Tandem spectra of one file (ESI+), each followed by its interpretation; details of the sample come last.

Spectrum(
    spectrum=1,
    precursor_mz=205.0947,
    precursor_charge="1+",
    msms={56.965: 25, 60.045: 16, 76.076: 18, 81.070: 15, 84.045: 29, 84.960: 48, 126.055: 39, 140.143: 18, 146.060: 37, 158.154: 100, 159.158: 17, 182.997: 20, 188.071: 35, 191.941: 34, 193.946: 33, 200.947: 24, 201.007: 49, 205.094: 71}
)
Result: Fragments with one fitting formula: 84.045 C4H6NO+, 81.070 C6H9+, 76.076 C3H10NO+, 60.045 C2H6NO+. Often a marker: 84.045 (glutamate or glutamine fragment); isomers are possible. No formula scored well. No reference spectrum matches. tR 1.3 min.

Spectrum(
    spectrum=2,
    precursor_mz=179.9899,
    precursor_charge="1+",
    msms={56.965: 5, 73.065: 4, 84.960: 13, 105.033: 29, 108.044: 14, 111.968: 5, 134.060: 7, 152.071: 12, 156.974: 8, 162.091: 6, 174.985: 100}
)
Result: No formula scored well. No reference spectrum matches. tR 1.3 min.

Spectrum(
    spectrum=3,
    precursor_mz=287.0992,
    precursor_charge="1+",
    msms={70.065: (4, "C4H8N+"), 81.070: (2, "C6H9+"), 84.960: 2, 86.096: (3, "C5H12N+"), 89.060: (4, "C4H9O2+"), 116.071: (3, "C5H10NO2+"), 123.053: (16, "C4H8N2NaO+"), 151.048: (6, "C5H8N2NaO2+"), 152.032: (8, "C5H7NNaO3+"), 159.041: (2, "C8H8NaO2+"), 169.058: (5, "C5H10N2NaO3+"), 242.078: (4, "C12H13NNaO3+ (loss of CH3NO)"), 258.936: 2, 260.918: 2, 263.904: 7, 268.921: 2, 270.073: (23, "C13H13NNaO4+ (loss of NH3)"), 287.100: (100, "C13H16N2NaO4+ (precursor)")}
)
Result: [M+Na]+ of C13H16N2O4; a weak lead is Phenylacetylglutamine, NC(=O)CCC(NC(=O)Cc1ccccc1)C(=O)O or something close to it. (p = 0.68). tR 1.4 min.
Candidates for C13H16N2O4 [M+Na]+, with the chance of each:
  Phenylacetylglutamine, NC(=O)CCC(NC(=O)Cc1ccccc1)C(=O)O: 0.26
  none of these: 0.74

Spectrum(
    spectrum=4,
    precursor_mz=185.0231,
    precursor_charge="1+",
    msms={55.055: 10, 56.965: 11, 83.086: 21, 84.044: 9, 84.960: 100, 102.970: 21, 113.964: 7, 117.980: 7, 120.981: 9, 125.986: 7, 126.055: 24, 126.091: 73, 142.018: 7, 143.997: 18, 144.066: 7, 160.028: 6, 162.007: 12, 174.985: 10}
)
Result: Reads as calcium adduct ion (CaC5H9N2O3+). This scan alone may not settle the call. (p = 0.91). tR 1.4 min.

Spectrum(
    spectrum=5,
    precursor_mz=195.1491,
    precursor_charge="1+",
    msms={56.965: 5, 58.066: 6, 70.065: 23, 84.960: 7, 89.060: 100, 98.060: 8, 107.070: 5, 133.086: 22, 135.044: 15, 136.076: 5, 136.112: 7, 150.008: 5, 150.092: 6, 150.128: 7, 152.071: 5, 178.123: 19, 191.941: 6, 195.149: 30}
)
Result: Tentative composition C11H19N2O+. Much of the strong signal is not assigned to this ion. tR 1.3 min.

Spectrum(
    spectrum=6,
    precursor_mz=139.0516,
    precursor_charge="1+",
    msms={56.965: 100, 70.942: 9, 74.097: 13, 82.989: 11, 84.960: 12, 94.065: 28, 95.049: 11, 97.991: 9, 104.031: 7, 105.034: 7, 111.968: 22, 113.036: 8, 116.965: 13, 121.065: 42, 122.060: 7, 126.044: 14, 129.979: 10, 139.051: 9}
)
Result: Mass differences fit C4H8 to 82.989. Fragments with one fitting formula: 95.049 C6H7O+. No formula scored well. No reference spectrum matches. tR 1.4 min.

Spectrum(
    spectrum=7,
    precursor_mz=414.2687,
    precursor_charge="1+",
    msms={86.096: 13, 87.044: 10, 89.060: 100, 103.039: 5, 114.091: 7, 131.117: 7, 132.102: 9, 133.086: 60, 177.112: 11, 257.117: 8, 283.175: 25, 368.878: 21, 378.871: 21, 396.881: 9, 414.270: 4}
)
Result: Fragments with one fitting formula: 132.102 C6H14NO2+, 114.091 C6H12NO+, 89.060 C4H9O2+, 87.044 C4H7O2+, 86.096 C5H12N+. Often a marker: 89.060 (polyethylene glycol unit); isomers are possible. Candidate ion formulas, none certain: C18H40NO9+, score 0.17. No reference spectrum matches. tR 1.3 min.

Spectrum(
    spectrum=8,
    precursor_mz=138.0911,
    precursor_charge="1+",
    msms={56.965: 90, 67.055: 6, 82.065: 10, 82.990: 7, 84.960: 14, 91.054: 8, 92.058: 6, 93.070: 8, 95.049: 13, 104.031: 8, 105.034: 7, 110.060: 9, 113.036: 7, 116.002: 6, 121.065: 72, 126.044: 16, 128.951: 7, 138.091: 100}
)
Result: Likely formula C8H11NO ([M+H]+, ion C8H12NO+). tR 1.3 min.

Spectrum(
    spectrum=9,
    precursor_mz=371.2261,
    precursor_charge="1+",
    msms={87.044: (5, "C4H7O2+"), 88.076: 11, 88.112: 18, 89.060: (100, "C4H9O2+"), 133.086: 47, 177.112: (10, "C8H17O4+"), 283.175: (6, "C12H27O7+ (loss of C4H8O2)"), 325.115: 12}
)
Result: [M+H]+ of C16H34O9, probably Octaethylene glycol, OCCOCCOCCOCCOCCOCCOCCOCCO. (p = 0.83). tR 1.2 min.
Candidates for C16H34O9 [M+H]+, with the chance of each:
  Octaethylene glycol, OCCOCCOCCOCCOCCOCCOCCOCCO: 0.83
  none of these: 0.17

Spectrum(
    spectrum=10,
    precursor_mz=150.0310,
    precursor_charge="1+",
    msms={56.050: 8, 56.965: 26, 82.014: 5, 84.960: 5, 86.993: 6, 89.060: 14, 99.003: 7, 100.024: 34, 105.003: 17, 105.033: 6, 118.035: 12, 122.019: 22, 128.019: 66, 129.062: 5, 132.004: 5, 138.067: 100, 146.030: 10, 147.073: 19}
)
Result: Fragments with one fitting formula: 89.060 C4H9O2+, 56.050 C3H6N+. No formula scored well. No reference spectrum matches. tR 1.2 min.

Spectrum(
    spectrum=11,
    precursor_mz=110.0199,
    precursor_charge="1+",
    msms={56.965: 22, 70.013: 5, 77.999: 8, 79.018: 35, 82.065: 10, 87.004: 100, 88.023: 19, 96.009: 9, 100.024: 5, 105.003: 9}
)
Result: Reads as magnesium adduct ion (MgC2H4N3O+). This scan alone may not settle the call. (p = 0.89). tR 1.2 min.

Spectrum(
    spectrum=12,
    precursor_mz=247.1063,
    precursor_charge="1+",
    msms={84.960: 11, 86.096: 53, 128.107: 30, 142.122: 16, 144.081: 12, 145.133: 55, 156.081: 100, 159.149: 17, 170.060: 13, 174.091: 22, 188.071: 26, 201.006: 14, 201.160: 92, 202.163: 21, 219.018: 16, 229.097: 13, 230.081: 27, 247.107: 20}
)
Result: Tentative composition C13H15N2O3+. This scan alone may not settle the call. tR 1.3 min.

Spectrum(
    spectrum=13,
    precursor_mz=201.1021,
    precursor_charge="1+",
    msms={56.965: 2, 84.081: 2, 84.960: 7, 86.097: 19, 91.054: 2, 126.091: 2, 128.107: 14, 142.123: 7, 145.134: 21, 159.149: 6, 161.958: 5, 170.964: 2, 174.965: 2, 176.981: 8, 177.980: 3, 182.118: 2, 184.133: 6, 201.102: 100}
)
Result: Tentative composition C12H13N2O+. May be an in-source fragment. tR 1.4 min.

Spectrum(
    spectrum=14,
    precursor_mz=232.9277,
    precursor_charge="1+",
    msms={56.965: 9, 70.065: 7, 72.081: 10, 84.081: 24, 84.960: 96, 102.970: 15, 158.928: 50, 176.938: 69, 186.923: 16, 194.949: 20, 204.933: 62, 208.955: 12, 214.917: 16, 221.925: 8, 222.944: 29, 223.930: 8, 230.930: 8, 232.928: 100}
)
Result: Reads as inorganic or metal-containing ion. (p = 0.80). tR 1.3 min.

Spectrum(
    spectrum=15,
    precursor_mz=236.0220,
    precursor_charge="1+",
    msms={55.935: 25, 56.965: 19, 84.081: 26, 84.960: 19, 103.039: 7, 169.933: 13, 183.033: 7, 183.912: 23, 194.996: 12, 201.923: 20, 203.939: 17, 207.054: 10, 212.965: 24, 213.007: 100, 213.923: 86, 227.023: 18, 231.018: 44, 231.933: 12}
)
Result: Fragments with one fitting formula: 103.039 C4H7O3+, 84.081 C5H10N+. Often a marker: 84.081 (lysine or pipecolate immonium); isomers are possible. No formula scored well. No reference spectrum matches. tR 1.3 min.

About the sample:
Organism: Homo sapiens
Instrument: Q Exactive
Study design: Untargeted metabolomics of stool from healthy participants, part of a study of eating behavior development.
Method: C18 RP-UHPLC, Q Exactive, positive mode
Extract: ethanol-water (9:1)
Material: stool
Clinical group: healthy
Data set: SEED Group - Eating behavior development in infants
Tags: Metabolomics
Accession: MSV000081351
